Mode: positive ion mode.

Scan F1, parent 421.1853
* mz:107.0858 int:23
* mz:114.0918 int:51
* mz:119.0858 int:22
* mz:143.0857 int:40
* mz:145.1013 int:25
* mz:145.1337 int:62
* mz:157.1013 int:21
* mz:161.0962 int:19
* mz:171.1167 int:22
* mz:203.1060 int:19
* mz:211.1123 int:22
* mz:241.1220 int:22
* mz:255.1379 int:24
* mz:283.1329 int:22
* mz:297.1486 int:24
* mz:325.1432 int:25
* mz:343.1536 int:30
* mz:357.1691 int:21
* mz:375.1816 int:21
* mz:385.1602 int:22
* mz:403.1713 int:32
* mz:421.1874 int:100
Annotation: Neutral losses: CH2O2 to 375.1816, C6H12O6 to 241.1220. Ion C22H29O8+, likely [M+H]+ of C22H28O8; structure open. A better scan would help confirm this. Confidence 0.86. tR 7.0 min.

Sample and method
Source given for the study: environmental samples
MS platform: Q Exactive
Preparation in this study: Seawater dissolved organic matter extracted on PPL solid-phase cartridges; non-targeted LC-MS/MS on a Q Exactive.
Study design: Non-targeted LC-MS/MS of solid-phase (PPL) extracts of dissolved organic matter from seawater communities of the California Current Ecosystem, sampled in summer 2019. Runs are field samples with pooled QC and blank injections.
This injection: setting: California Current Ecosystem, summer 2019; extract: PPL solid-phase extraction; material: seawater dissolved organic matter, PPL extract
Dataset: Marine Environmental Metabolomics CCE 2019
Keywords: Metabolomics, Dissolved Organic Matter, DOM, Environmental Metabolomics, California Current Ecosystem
